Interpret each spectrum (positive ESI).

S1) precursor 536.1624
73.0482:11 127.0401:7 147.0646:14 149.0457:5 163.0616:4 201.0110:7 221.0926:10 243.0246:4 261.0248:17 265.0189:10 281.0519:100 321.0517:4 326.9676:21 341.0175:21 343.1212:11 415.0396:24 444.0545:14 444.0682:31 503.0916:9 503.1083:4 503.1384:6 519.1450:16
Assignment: Reads as siloxane background ion. RT = 0.8 min

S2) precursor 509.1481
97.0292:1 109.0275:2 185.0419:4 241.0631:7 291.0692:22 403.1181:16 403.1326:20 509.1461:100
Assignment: Likely formula C18H30O15 ([M+Na]+, ion C18H30NaO15+). This scan alone may not settle the call. RT = 1.0 min.
Peaks:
  97.0292 C5H5O2+
  185.0419 C6H10NaO5+
  403.1181 C15H24NaO11+
  509.1461 C18H30NaO15+ (precursor)

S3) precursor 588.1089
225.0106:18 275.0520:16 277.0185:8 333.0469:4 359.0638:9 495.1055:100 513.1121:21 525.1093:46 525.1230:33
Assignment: Ranked ion formulas (unconfirmed): C18H27N3O17P+, score 0.13. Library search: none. RT = 1.0 min

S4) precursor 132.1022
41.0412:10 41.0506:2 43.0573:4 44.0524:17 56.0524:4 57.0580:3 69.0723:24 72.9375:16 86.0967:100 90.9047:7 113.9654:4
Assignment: Likely formula C6H13NO2 ([M+H]+, ion C6H14NO2+). This scan alone may not settle the call. RT = 1.0 min.
Peaks:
  86.0967 C5H12N+

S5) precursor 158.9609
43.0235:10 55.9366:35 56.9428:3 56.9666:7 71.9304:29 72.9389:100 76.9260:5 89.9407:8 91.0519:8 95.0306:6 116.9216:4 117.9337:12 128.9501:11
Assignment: Reads as inorganic or metal-containing ion. RT = 1.0 min

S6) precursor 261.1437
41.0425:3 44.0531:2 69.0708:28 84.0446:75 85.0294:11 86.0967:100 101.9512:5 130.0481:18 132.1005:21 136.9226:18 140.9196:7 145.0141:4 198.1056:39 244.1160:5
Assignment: [M+H]+ of C11H20N2O5; a weak lead is gamma-Glutamylleucine, CC(C)CC(NC(=O)CCC(N)C(=O)O)C(=O)O or something close to it. Class: Carboxylic acids and derivatives. RT = 2.1 min.
Peaks:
  69.0708 C5H9+
  84.0446 C4H6NO+
  85.0294 C4H5O2+
  86.0967 C5H12N+
  132.1005 C6H14NO2+
  244.1160 C11H18NO5+
Chance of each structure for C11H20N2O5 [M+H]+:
  gamma-Glutamylleucine, CC(C)CC(NC(=O)CCC(N)C(=O)O)C(=O)O, p=55%
  gamma-Glu-Ile, CCC(C)C(NC(=O)CCC(N)C(=O)O)C(=O)O, p=15%
  2-[[(4S)-4-amino-4-carboxybutanoyl]amino]hexanoic acid, CCCCC(NC(=O)CCC(N)C(=O)O)C(=O)O, p=8%
  not listed, p=22%

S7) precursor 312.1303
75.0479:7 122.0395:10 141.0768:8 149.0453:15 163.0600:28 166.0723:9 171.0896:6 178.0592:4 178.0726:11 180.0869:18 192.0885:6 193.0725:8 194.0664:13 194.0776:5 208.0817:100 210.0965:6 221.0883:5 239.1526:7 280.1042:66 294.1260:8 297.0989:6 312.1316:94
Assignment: Neutral losses: CH4O to 280.1042, C5H8O4 to 180.0869. Formula: undetermined. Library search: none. RT = 2.1 min

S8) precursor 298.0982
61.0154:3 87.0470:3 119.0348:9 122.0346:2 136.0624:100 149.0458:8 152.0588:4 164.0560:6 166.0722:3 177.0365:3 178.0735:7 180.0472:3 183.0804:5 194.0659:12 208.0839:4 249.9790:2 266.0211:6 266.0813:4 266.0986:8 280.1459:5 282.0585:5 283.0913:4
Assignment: [M+H]+ of C11H15N5O3S; a weak lead is 5'-methylthioadenosine, CSCC1OC(n2cnc3c(N)ncnc32)C(O)C1O or something close to it. RT = 2.1 min.
Peaks:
  119.0348 C5H3N4+
  136.0624 C5H6N5+
  149.0458 C6H5N4O+
  164.0560 C6H6N5O+
  178.0735 C7H8N5O+
  194.0659 C7H8N5O2+
  208.0839 C8H10N5O2+
Chance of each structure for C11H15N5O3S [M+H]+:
  5'-methylthioadenosine, CSCC1OC(n2cnc3c(N)ncnc32)C(O)C1O, p=43%
  not listed, p=57%

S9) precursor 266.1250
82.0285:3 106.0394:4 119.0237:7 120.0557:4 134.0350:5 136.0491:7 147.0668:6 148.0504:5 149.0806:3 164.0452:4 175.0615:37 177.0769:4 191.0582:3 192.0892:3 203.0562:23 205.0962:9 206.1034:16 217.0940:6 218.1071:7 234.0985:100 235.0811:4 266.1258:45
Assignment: Likely formula C11H15N5O3 ([M+H]+, ion C11H16N5O3+). RT = 2.2 min.
Peaks:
  106.0394 C5H4N3+
  120.0557 C6H6N3+
  134.0350 C6H4N3O+
  147.0668 C7H7N4+
  148.0504 C7H6N3O+
  175.0615 C8H7N4O+
  203.0562 C9H7N4O2+
  206.1034 C9H12N5O+
  234.0985 C10H12N5O2+
  266.1258 C11H16N5O3+ (precursor)

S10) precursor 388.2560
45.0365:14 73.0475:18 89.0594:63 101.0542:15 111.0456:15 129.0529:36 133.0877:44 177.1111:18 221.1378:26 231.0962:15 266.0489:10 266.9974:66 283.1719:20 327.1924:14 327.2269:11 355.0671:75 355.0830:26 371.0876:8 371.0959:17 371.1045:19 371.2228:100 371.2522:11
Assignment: The ion is C16H38NO9+. This scan alone may not settle the call. Some main peaks are unassigned, so the spectrum may be mixed. RT = 2.3 min

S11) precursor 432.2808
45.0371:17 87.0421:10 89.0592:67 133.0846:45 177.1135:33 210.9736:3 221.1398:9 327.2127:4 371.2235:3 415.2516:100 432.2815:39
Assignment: [M+NH4]+ of C18H38O10, probably Nonaethylene glycol, OCCOCCOCCOCCOCCOCCOCCOCCOCCO. Class: Organooxygen compounds. RT = 2.3 min.
Peaks:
  89.0592 C4H9O2+
  133.0846 C6H13O3+
  177.1135 C8H17O4+
  221.1398 C10H21O5+
  415.2516 C18H39O10+
  432.2815 C18H42NO10+ (precursor)
Chance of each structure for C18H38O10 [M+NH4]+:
  Nonaethylene glycol, OCCOCCOCCOCCOCCOCCOCCOCCOCCO, p=85%
  not listed, p=15%

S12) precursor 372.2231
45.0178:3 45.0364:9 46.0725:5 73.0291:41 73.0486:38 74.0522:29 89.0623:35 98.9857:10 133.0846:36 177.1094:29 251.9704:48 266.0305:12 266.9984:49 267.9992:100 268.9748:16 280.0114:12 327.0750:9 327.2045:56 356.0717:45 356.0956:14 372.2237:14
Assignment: Likely formula C15H30O9 ([M+NH4]+, ion C15H34NO9+). Some main peaks are unassigned, so the spectrum may be mixed. RT = 2.3 min

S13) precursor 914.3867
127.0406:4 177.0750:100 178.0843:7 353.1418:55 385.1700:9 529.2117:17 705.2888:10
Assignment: Tentative composition C39H64NO23+. RT = 2.3 min.
Peaks:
  127.0406 C6H7O3+
  177.0750 C7H13O5+
  385.1700 C15H29O11+
  529.2117 C21H37O15+
  705.2888 C28H49O20+

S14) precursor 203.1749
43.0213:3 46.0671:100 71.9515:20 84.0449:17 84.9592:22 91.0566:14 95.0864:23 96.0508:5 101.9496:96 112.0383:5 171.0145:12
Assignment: Formula: undetermined. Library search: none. RT = 2.4 min

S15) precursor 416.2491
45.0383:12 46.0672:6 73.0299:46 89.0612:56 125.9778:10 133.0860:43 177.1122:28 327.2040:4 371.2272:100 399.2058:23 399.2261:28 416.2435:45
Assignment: Likely formula C17H34O10 ([M+NH4]+, ion C17H38NO10+). RT = 2.4 min.
Peaks:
  73.0299 C3H5O2+
  89.0612 C4H9O2+
  133.0860 C6H13O3+
  177.1122 C8H17O4+
  327.2040 C14H31O8+
  371.2272 C16H35O9+
  399.2261 C17H35O10+
Chance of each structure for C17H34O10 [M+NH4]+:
  O=COCCOCCOCCOCCOCCOCCOCCOCCO (in silico), p=20%
  O=C(O)CCOCCOCCOCCOCCOCCOCCOCCO, p=4%
  not listed, p=76%

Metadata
Source given for the study: unidentified soil organisms
Mass spectrometer: TripleTOF 5600
Material: soil
Method: positive mode, TripleTOF 5600
Title: Nitrogen deposition soil samples
